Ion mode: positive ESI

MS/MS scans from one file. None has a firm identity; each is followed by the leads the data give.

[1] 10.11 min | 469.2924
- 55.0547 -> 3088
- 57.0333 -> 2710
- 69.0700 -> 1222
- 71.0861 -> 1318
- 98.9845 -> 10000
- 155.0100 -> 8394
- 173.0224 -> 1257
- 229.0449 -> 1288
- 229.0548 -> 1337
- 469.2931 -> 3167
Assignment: Likely the lipid LPG O-16:1 (C22H45O8P, [M+H]+).
Peak formulas, by exact mass: 55.0547 = C4H7+; 57.0333 = C3H5O+; 69.0700 = C5H9+; 71.0861 = C5H11+; 98.9845 = H4O4P+; 155.0100 = C3H8O5P+; 469.2931 = precursor

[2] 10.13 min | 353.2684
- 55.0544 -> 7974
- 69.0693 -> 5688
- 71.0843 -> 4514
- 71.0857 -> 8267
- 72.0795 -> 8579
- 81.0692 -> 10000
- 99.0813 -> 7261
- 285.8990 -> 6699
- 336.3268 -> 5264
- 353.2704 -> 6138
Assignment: Ion formula probably C21H37O4+.
Peak formulas, by exact mass: 55.0544 = C4H7+; 69.0693 = C5H9+; 71.0857 = C5H11+; 81.0692 = C6H9+; 99.0813 = C6H11O+; 353.2704 = precursor

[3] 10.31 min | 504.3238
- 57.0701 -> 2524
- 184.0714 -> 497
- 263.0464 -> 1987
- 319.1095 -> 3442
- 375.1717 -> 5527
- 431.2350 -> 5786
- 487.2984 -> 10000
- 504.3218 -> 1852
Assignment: [M+NH4]+ of C29H43O4P; best candidate, uncertain: CC(C)(C)c1cc2c(c(C(C)(C)C)c1)OP(=O)(O)Oc1c(cc(C(C)(C)C)cc1C(C)(C)C)C2.
Candidates for C29H43O4P [M+NH4]+, with the chance of each: CC(C)(C)c1cc2c(c(C(C)(C)C)c1)OP(=O)(O)Oc1c(cc(C(C)(C)C)cc1C(C)(C)C)C2 (61%); other (39%)
Peak formulas, by exact mass: 57.0701 = C4H9+; 263.0464 = C13H12O4P+; 319.1095 = C17H20O4P+ loss of C12H27N; 375.1717 = C21H28O4P+ loss of C8H19N; 431.2350 = C25H36O4P+ loss of C4H11N; 487.2984 = C29H44O4P+ loss of NH3; 504.3218 = precursor

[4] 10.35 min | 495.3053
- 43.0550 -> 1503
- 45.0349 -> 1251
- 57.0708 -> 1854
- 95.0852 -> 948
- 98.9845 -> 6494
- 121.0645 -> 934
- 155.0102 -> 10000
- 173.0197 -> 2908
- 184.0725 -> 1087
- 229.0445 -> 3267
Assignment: Fragments with one fitting formula: 121.0645 C8H9O+, 95.0852 C7H11+. No formula scored well. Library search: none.

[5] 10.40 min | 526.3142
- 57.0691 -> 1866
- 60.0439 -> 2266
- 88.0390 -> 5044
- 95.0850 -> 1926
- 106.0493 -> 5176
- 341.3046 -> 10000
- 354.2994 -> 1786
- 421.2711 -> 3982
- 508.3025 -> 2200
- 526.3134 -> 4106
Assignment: Tentatively the lipid LPS 18:0 (C24H48NO9P, [M+H]+).
Peak formulas, by exact mass: 57.0691 = C4H9+; 60.0439 = C2H6NO+; 88.0390 = C3H6NO2+; 95.0850 = C7H11+; 106.0493 = C3H8NO3+; 341.3046 = C21H41O3+ loss of C3H8NO6P; 354.2994 = C21H40NO3+ loss of C3H9O6P; 421.2711 = C21H42O6P+ loss of C3H7NO3; 508.3025 = C24H47NO8P+ loss of H2O; 526.3134 = precursor

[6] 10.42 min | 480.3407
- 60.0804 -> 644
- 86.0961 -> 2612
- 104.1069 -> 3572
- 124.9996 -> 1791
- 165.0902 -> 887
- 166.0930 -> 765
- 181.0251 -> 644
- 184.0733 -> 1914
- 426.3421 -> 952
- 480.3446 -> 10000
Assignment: Fragments with one fitting formula: 104.1069 C5H14NO+, 86.0961 C5H12N+, 60.0804 C3H10N+. No formula scored well. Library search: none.

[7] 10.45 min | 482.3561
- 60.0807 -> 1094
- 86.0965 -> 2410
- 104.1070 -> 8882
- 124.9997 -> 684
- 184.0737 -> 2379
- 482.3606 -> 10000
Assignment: Fragments with one fitting formula: 104.1070 C5H14NO+, 86.0965 C5H12N+, 60.0807 C3H10N+. No formula scored well. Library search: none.

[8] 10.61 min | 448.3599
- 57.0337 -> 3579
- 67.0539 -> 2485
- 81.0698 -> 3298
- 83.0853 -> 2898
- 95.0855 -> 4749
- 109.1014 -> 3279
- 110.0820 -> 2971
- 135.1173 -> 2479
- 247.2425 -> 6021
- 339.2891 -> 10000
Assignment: Fragments with one fitting formula: 109.1014 C8H13+, 95.0855 C7H11+, 83.0853 C6H11+, 81.0698 C6H9+, 67.0539 C5H7+, 57.0337 C3H5O+. No formula scored well. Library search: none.

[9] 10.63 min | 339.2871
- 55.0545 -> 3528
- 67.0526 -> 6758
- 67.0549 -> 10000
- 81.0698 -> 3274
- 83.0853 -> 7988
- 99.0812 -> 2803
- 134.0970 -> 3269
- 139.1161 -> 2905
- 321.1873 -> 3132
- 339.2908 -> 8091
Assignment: Fragments with one fitting formula: 83.0853 C6H11+, 81.0698 C6H9+, 55.0545 C4H7+. No formula scored well. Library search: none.

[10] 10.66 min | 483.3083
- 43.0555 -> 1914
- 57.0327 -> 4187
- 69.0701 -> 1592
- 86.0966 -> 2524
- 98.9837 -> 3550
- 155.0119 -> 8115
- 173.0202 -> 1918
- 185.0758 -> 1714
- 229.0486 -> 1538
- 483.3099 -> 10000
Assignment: Fragments with one fitting formula: 86.0966 C5H12N+, 69.0701 C5H9+. No formula scored well. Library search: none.

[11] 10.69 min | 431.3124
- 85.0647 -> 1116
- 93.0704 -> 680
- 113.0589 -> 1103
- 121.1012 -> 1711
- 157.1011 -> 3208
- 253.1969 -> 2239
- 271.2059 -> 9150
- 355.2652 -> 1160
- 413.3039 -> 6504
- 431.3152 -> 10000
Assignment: Fragments with one fitting formula: 157.1011 C12H13+, 121.1012 C9H13+, 85.0647 C5H9O+. No formula scored well. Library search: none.

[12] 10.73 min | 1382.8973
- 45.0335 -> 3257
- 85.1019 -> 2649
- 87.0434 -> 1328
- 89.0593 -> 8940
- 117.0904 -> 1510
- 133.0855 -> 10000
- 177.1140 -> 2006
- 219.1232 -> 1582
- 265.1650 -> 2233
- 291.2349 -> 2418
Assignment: Fragments with one fitting formula: 133.0855 C6H13O3+, 89.0593 C4H9O2+, 45.0335 C2H5O+. No formula scored well. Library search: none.

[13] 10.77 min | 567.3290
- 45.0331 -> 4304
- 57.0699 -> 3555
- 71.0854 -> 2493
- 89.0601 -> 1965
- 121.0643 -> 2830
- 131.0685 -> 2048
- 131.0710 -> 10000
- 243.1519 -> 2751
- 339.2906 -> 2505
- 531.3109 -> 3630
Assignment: Fragments with one fitting formula: 89.0601 C4H9O2+, 71.0854 C5H11+, 57.0699 C4H9+, 45.0331 C2H5O+. No formula scored well. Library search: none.

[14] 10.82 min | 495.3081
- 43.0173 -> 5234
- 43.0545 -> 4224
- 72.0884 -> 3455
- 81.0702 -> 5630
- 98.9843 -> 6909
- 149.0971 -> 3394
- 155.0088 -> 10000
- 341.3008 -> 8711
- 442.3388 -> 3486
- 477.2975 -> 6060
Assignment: Ion formula probably C24H48O8P+. Another ion of the same compound would help confirm this.

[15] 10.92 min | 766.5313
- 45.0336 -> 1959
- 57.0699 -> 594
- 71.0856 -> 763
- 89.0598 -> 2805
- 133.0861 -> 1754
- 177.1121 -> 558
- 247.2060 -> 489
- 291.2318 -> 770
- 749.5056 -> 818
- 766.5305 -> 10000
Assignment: Tentatively CCCCCCCCCc1ccc(OCCOCCOCCOCCOCCOCCOCCOCCOCCOCCOCCOCCO)cc1 or a related isomer (C39H72O13, [M+NH4]+). Likely class: Phenol ethers.
Candidates for C39H72O13 [M+NH4]+, with the chance of each: CCCCCCCCCc1ccc(OCCOCCOCCOCCOCCOCCOCCOCCOCCOCCOCCOCCO)cc1 (34%); CCCCCCC(C)(C)c1ccc(OCCOCCOCCOCCOCCOCCOCCOCCOCCOCCOCCOCCO)cc1 (10%); CCC(C)CCC(CC)c1ccc(OCCOCCOCCOCCOCCOCCOCCOCCOCCOCCOCCOCCO)cc1 (6%); CCCCC(CCCC)c1ccc(OCCOCCOCCOCCOCCOCCOCCOCCOCCOCCOCCOCCO)cc1 (3%); other (47%)
Peak formulas, by exact mass: 45.0336 = C2H5O+; 57.0699 = C4H9+; 71.0856 = C5H11+; 89.0598 = C4H9O2+; 133.0861 = C6H13O3+; 177.1121 = C8H17O4+; 247.2060 = C17H27O+; 291.2318 = C19H31O2+; 749.5056 = C39H73O13+ loss of NH3; 766.5305 = precursor

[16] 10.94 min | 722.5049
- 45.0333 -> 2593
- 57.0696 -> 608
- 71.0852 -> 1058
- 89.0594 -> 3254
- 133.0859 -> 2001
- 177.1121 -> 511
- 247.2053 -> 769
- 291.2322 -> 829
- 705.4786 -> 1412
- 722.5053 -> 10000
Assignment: Tentatively CCCCCCCCCc1ccc(OCCOCCOCCOCCOCCOCCOCCOCCOCCOCCOCCO)cc1 or a related isomer (C37H68O12, [M+NH4]+). Likely class: Phenol ethers.
Candidates for C37H68O12 [M+NH4]+, with the chance of each: CCCCCCCCCc1ccc(OCCOCCOCCOCCOCCOCCOCCOCCOCCOCCOCCO)cc1 (37%); CCCCCCC(C)(C)c1ccc(OCCOCCOCCOCCOCCOCCOCCOCCOCCOCCOCCO)cc1 (11%); CCC(C)CCC(CC)c1ccc(OCCOCCOCCOCCOCCOCCOCCOCCOCCOCCOCCO)cc1 (6%); other (46%)
Peak formulas, by exact mass: 45.0333 = C2H5O+; 57.0696 = C4H9+; 71.0852 = C5H11+; 89.0594 = C4H9O2+; 133.0859 = C6H13O3+; 177.1121 = C8H17O4+; 247.2053 = C17H27O+; 291.2322 = C19H31O2+; 705.4786 = C37H69O12+ loss of NH3; 722.5053 = precursor

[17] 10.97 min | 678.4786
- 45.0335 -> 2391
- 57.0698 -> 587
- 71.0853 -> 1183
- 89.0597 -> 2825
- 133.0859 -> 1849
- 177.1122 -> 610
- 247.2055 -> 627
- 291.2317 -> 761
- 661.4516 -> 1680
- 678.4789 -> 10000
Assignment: Tentatively CC(C)CCCCCCc1ccc(OCCOCCOCCOCCOCCOCCOCCOCCOCCOCCO)cc1 or a related isomer (C35H64O11, [M+NH4]+). Likely class: Phenol ethers.
Candidates for C35H64O11 [M+NH4]+, with the chance of each: CCCCCCCCCc1ccc(OCCOCCOCCOCCOCCOCCOCCOCCOCCOCCO)cc1 (29%); CCCCCCC(C)(C)c1ccc(OCCOCCOCCOCCOCCOCCOCCOCCOCCOCCO)cc1 (14%); CC(C)C(C)CC(C)(C)c1ccc(OCCOCCOCCOCCOCCOCCOCCOCCOCCOCCO)cc1 (6%); CC(C)CCCCCCc1ccc(OCCOCCOCCOCCOCCOCCOCCOCCOCCOCCO)cc1 (3%); other (48%)
Peak formulas, by exact mass: 45.0335 = C2H5O+; 57.0698 = C4H9+; 71.0853 = C5H11+; 89.0597 = C4H9O2+; 133.0859 = C6H13O3+; 177.1122 = C8H17O4+; 247.2055 = C17H27O+; 291.2317 = C19H31O2+; 661.4516 = C35H65O11+ loss of NH3; 678.4789 = precursor

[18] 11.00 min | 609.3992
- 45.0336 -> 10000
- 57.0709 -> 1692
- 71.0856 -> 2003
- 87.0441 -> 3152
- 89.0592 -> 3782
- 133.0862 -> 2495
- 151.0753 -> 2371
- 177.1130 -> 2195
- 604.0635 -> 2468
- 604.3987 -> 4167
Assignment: Fragments with one fitting formula: 151.0753 C9H11O2+, 133.0862 C6H13O3+, 87.0441 C4H7O2+, 71.0856 C5H11+, 45.0336 C2H5O+. No formula scored well. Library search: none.

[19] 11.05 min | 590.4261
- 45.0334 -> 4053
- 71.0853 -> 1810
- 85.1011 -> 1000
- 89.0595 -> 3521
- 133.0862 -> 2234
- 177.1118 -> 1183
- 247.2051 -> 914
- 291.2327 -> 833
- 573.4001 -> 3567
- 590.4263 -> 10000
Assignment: Tentatively CCCCCCCCCc1ccc(OCCOCCOCCOCCOCCOCCOCCOCCO)cc1 or a related isomer (C31H56O9, [M+NH4]+).
Candidates for C31H56O9 [M+NH4]+, with the chance of each: CCCCCCCCCc1ccc(OCCOCCOCCOCCOCCOCCOCCOCCO)cc1 (42%); CCCCCCC(C)(C)c1ccc(OCCOCCOCCOCCOCCOCCOCCOCCO)cc1 (7%); CCC(C)CCC(CC)c1ccc(OCCOCCOCCOCCOCCOCCOCCOCCO)cc1 (3%); other (48%)
Peak formulas, by exact mass: 45.0334 = C2H5O+; 71.0853 = C5H11+; 85.1011 = C6H13+; 247.2051 = C17H27O+; 291.2327 = C19H31O2+; 573.4001 = C31H57O9+ loss of NH3; 590.4263 = precursor

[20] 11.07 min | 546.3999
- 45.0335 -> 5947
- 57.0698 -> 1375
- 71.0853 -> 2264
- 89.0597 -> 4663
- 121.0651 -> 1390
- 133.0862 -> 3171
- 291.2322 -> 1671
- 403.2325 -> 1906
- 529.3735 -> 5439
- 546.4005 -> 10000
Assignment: [M+NH4]+ of C29H52O8; best candidate, uncertain: CCCCCCCCCc1ccc(OCCOCCOCCOCCOCCOCCOCCO)cc1.
Candidates for C29H52O8 [M+NH4]+, with the chance of each: CCCCCCCCCc1ccc(OCCOCCOCCOCCOCCOCCOCCO)cc1 (53%); CCCCCCC(C)(C)c1ccc(OCCOCCOCCOCCOCCOCCOCCO)cc1 (9%); CCC(C)CCC(CC)c1ccc(OCCOCCOCCOCCOCCOCCOCCO)cc1 (4%); other (34%)
Peak formulas, by exact mass: 45.0335 = C2H5O+; 57.0698 = C4H9+; 71.0853 = C5H11+; 121.0651 = C8H9O+; 291.2322 = C19H31O2+; 403.2325 = C20H35O8+ loss of C9H21N; 529.3735 = C29H53O8+ loss of NH3; 546.4005 = precursor

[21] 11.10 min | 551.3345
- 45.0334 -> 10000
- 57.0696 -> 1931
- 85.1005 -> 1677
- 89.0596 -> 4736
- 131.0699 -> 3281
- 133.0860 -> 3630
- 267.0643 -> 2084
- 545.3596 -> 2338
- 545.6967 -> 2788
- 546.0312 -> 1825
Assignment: Fragments with one fitting formula: 133.0860 C6H13O3+, 131.0699 C6H11O3+, 89.0596 C4H9O2+, 57.0696 C4H9+, 45.0334 C2H5O+. No formula scored well. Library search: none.

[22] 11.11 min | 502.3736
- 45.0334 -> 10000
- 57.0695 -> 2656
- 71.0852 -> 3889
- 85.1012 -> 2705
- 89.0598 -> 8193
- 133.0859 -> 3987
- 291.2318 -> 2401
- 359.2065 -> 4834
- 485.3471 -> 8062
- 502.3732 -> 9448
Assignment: Tentatively CCCCCCCCCc1ccc(OCCOCCOCCOCCOCCOCCO)cc1 or a related isomer (C27H48O7, [M+NH4]+). Likely class: Benzene and substituted derivatives.
Candidates for C27H48O7 [M+NH4]+, with the chance of each: CCCCCCC(C)(C)c1ccc(OCCOCCOCCOCCOCCOCCO)cc1 (21%); CCCCCCCCCc1ccc(OCCOCCOCCOCCOCCOCCO)cc1 (14%); other (65%)
Peak formulas, by exact mass: 45.0334 = C2H5O+; 57.0695 = C4H9+; 71.0852 = C5H11+; 85.1012 = C6H13+; 359.2065 = C18H31O7+ loss of C9H21N; 485.3471 = C27H49O7+ loss of NH3; 502.3732 = precursor

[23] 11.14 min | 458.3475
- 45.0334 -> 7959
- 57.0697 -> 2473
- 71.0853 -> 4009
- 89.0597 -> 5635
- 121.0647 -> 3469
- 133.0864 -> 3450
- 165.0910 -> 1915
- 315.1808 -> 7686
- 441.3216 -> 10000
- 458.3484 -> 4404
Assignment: Tentatively CCCCCCC(C)(C)c1ccc(OCCOCCOCCOCCOCCO)cc1 or a related isomer (C25H44O6, [M+NH4]+).
Candidates for C25H44O6 [M+NH4]+, with the chance of each: CCCCCCC(C)(C)c1ccc(OCCOCCOCCOCCOCCO)cc1 (40%); CCCCCCCCCc1ccc(OCCOCCOCCOCCOCCO)cc1 (12%); CCC(C)CCC(CC)c1ccc(OCCOCCOCCOCCOCCO)cc1 (3%); other (45%)
Peak formulas, by exact mass: 45.0334 = C2H5O+; 57.0697 = C4H9+; 71.0853 = C5H11+; 121.0647 = C8H9O+; 165.0910 = C10H13O2+; 315.1808 = C16H27O6+ loss of C9H21N; 441.3216 = C25H45O6+ loss of NH3; 458.3484 = precursor

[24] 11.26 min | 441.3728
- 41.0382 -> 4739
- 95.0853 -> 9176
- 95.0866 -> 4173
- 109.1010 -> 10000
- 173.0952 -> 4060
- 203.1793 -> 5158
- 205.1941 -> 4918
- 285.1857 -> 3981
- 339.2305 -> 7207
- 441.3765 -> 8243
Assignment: Fragments with one fitting formula: 109.1010 C8H13+, 95.0853 C7H11+, 41.0382 C3H5+. No formula scored well. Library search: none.

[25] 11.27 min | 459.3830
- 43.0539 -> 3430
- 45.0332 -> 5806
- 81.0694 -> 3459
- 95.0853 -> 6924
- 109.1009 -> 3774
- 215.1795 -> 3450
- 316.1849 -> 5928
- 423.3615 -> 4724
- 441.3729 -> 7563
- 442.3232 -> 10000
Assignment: Ion C30H51O3+, likely [M+H]+ of C30H50O3; structure open.
Peak formulas, by exact mass: 43.0539 = C3H7+; 45.0332 = C2H5O+; 81.0694 = C6H9+; 95.0853 = C7H11+; 109.1009 = C8H13+; 215.1795 = C16H23+; 423.3615 = C30H47O+ loss of 2 H2O; 441.3729 = C30H49O2+ loss of H2O

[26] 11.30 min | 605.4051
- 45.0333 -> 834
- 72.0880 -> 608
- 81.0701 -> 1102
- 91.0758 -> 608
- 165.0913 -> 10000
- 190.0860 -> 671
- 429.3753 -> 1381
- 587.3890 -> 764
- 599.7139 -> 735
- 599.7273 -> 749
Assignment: Ion C35H57O8+, likely [M+H]+ of C35H56O8; structure open. Likely class: Prenol lipids.
Peak formulas, by exact mass: 45.0333 = C2H5O+; 81.0701 = C6H9+; 91.0758 = C4H11O2+; 165.0913 = C10H13O2+

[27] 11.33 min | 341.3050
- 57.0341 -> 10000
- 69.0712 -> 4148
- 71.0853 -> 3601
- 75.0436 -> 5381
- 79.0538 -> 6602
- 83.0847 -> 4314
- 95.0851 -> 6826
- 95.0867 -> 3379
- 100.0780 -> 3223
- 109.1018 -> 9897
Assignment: Ion formula C21H41O3+; adduct and structure open.
Peak formulas, by exact mass: 57.0341 = C3H5O+; 71.0853 = C5H11+; 75.0436 = C3H7O2+; 79.0538 = C6H7+; 83.0847 = C6H11+; 95.0851 = C7H11+; 109.1018 = C8H13+

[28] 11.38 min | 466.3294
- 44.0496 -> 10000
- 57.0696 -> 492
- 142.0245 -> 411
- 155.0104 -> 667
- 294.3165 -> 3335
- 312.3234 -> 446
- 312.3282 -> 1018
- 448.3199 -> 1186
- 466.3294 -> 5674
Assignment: Likely the lipid LPE O-18:1 (C23H48NO6P, [M+H]+).
Peak formulas, by exact mass: 44.0496 = C2H6N+; 57.0696 = C4H9+; 155.0104 = C3H8O5P+; 448.3199 = C23H47NO5P+ loss of H2O; 466.3294 = precursor

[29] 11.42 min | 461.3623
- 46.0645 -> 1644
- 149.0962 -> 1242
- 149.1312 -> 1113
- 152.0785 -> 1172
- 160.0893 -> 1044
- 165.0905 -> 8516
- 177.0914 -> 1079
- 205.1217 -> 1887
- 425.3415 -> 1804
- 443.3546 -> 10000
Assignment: Ion C29H49O4+, likely [M+H]+ of C29H48O4; structure open.
Candidates for C29H48O4 [M+H]+, with the chance of each: 13'-carboxy-alpha-tocopherol, Cc1c(C)c2c(c(C)c1O)CCC(C)(CCCC(C)CCCC(C)CCCC(C)C(=O)O)O2 (32%); other (68%)
Peak formulas, by exact mass: 149.0962 = C10H13O+; 165.0905 = C10H13O2+; 177.0914 = C11H13O2+; 205.1217 = C13H17O2+; 425.3415 = C29H45O2+ loss of 2 H2O

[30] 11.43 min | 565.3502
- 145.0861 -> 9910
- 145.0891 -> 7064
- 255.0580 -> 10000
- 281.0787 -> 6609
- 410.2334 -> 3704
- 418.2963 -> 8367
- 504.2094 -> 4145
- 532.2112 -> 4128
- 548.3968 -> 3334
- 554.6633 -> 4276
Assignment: Fragments with one fitting formula: 145.0861 C7H13O3+. No formula scored well. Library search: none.
